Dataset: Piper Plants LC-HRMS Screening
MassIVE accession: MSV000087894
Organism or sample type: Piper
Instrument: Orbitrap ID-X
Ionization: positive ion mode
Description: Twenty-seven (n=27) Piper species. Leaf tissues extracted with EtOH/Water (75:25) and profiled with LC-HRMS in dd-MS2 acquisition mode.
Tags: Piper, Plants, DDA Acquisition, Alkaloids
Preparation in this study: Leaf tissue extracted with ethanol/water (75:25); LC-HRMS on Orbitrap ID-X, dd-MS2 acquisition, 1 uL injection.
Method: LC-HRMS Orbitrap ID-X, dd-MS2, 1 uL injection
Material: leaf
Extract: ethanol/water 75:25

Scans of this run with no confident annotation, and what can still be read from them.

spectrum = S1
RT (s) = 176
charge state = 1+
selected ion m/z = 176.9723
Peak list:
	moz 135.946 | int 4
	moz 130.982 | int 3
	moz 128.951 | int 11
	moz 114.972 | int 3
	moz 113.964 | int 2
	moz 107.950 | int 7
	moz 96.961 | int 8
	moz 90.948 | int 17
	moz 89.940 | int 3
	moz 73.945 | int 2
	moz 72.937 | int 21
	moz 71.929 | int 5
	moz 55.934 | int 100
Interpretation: Reads as inorganic or metal-containing ion. Confidence 0.80.

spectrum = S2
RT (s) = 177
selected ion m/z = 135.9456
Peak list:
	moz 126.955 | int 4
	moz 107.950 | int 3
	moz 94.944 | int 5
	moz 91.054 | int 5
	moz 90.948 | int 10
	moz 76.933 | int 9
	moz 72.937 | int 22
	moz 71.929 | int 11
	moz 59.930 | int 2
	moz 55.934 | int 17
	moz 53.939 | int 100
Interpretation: Reads as inorganic or metal-containing ion. Confidence 0.80.

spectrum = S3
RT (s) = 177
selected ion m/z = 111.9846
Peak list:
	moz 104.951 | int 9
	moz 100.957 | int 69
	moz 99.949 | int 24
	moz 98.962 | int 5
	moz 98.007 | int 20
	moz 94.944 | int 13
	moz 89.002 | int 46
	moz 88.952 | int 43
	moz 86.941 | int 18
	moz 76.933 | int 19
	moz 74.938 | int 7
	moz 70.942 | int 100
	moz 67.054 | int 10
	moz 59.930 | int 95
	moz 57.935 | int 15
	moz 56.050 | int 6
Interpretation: Reads as inorganic or metal-containing ion. Confidence 0.80.

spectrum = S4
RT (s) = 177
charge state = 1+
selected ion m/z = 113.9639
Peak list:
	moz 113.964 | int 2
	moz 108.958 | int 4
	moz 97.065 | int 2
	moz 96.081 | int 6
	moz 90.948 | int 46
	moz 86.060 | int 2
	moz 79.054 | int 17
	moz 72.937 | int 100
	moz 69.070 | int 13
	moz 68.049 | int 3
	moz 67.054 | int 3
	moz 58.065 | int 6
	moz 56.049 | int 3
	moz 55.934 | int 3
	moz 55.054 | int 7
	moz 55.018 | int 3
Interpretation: Likely iron adduct ion: FeC2H4NO+. Confidence 0.97.

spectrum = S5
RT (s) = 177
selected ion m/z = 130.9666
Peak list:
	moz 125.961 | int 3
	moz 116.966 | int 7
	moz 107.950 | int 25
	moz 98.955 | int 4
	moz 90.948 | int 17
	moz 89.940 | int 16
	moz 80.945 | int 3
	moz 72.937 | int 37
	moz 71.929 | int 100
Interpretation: Reads as inorganic or metal-containing ion. Confidence 0.80.

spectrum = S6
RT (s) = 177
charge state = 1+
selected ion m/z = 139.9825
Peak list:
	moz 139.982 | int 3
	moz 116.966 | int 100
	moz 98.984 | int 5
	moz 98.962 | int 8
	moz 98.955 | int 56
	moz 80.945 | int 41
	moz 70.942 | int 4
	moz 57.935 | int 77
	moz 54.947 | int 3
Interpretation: Reads as inorganic or metal-containing ion. Confidence 0.80.

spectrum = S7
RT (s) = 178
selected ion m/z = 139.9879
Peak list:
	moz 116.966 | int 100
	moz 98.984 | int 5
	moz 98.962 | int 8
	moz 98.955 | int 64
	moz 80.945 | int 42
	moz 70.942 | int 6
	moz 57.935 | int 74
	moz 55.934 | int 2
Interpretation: Reads as inorganic or metal-containing ion. Confidence 0.80.

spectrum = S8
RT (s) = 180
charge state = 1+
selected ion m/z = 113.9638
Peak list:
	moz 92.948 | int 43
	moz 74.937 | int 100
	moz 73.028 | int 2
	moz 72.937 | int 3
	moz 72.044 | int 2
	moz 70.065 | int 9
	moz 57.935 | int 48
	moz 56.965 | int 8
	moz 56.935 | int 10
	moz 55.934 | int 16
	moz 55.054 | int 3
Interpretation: Reads as inorganic or metal-containing ion. Confidence 0.80.

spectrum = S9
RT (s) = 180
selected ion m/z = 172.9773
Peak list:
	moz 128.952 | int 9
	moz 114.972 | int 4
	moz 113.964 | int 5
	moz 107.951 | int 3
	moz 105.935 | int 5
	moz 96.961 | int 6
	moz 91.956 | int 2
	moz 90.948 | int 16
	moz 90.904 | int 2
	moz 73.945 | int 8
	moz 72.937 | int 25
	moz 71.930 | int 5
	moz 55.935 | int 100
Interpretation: Reads as inorganic or metal-containing ion. Confidence 0.80.

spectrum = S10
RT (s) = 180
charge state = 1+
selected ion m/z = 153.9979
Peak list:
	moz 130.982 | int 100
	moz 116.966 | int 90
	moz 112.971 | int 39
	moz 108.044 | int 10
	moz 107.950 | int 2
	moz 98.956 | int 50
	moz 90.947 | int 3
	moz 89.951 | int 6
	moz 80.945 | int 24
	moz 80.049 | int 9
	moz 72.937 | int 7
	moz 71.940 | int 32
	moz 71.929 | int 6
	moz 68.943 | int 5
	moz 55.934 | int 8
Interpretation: Reads as inorganic or metal-containing ion. Confidence 0.80.

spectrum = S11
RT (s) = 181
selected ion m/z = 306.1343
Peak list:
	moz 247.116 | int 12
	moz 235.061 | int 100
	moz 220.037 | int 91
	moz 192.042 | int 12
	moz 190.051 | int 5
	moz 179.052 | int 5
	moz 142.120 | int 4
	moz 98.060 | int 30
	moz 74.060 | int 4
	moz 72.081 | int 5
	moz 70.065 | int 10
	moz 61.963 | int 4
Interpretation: [M+H]+ of C16H19NO5; a weak lead is COc1c(C=CC(=O)N2CCCC2)cc2c(c1OC)OCO2 or something close to it. Confidence 0.51.
Peak assignments: 70.065 C4H8N+ | 72.081 C4H10N+ | 74.060 C3H8NO+ | 98.060 C5H8NO+ | 190.051 C10H8NO3+ | 192.042 C10H8O4+• | 235.061 C12H11O5+
Candidates for C16H19NO5 [M+H]+, with the chance of each: 0.23 COc1c(C=CC(=O)N2CCCC2)cc2c(c1OC)OCO2 | 0.23 COc1cc(C=CC(=O)N2CCCC2)c(OC)c2c1OCO2 | 0.54 none of these

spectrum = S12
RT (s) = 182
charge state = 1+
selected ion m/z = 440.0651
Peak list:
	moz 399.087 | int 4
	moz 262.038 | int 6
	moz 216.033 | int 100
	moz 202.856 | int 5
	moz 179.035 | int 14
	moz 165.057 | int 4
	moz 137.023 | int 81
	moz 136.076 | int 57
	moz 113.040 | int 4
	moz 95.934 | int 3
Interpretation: Tentative composition C18H18NO10S+. Another ion of the same compound would help confirm this. Confidence 0.81.
Peak assignments: 136.076 C8H10NO+ | 137.023 C7H5O3+ | 179.035 C9H7O4+ | 216.033 C8H10NO4S+ | 262.038 C9H12NO6S+

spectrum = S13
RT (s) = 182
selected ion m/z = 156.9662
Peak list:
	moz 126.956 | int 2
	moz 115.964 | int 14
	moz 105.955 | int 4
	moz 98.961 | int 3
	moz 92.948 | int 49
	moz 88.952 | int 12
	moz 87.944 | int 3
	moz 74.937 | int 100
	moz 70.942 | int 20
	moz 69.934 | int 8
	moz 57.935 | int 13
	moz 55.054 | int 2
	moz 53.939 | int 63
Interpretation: Reads as inorganic or metal-containing ion. Confidence 0.80.

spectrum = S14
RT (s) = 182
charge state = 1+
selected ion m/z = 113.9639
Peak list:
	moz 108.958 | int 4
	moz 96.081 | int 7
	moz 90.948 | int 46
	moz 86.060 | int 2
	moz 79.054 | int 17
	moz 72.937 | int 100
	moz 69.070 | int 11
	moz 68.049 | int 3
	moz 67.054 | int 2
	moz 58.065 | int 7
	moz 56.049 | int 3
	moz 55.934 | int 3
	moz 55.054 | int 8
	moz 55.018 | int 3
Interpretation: Likely iron adduct ion: FeC2H4NO+. Confidence 0.97.

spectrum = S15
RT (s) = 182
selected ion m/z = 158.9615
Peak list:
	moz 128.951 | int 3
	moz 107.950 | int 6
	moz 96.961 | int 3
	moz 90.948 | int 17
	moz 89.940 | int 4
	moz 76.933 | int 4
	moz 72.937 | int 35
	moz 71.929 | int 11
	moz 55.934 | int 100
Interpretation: Reads as inorganic or metal-containing ion. Confidence 0.80.

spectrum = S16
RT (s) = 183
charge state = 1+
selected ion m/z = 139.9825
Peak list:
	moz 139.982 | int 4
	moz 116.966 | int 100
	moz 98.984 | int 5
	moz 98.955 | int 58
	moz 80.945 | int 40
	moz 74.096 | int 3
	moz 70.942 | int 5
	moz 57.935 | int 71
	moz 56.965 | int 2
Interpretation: Reads as inorganic or metal-containing ion. Confidence 0.80.

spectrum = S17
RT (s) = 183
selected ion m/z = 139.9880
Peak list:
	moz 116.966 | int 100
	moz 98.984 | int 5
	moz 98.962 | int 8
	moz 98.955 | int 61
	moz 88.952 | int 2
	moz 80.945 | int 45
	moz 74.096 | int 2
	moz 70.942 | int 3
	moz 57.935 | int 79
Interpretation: Reads as inorganic or metal-containing ion. Confidence 0.80.

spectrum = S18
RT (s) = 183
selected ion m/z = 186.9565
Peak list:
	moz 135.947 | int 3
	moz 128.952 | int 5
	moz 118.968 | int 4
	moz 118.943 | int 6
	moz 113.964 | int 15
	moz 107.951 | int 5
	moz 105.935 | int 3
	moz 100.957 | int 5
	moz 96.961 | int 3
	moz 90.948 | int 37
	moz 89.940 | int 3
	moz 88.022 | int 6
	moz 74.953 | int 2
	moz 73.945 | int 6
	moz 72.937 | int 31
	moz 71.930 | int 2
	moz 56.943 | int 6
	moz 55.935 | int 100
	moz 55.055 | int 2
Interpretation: Reads as inorganic or metal-containing ion. Confidence 0.80.

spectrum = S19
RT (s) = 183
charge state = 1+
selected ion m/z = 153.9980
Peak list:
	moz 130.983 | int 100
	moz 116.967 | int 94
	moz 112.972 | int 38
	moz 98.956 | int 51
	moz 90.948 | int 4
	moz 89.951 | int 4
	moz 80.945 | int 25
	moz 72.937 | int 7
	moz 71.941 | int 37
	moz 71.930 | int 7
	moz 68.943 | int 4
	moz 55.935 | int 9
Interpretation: Reads as inorganic or metal-containing ion. Confidence 0.80.

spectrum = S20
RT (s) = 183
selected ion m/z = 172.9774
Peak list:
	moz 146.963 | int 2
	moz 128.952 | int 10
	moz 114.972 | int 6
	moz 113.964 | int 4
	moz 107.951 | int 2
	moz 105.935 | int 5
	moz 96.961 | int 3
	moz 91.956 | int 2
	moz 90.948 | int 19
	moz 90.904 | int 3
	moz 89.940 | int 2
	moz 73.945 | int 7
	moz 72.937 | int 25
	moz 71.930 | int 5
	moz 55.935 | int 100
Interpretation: Reads as inorganic or metal-containing ion. Confidence 0.80.

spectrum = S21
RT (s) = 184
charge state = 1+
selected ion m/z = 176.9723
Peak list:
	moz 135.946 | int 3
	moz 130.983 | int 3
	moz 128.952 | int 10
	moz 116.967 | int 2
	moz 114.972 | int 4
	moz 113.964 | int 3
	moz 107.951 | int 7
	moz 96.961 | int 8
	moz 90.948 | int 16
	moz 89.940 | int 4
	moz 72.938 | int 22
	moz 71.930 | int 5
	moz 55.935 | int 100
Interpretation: Reads as inorganic or metal-containing ion. Confidence 0.80.

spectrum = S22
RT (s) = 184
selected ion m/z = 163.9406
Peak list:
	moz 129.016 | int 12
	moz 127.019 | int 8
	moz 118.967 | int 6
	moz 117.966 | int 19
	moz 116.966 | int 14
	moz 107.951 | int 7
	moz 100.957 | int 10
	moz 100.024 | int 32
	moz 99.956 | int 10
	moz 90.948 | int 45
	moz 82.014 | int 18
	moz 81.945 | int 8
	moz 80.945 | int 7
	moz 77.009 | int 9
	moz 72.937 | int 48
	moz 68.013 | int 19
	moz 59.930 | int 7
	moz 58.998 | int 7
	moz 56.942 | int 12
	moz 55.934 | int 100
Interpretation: Reads as inorganic or metal-containing ion. Confidence 0.80.
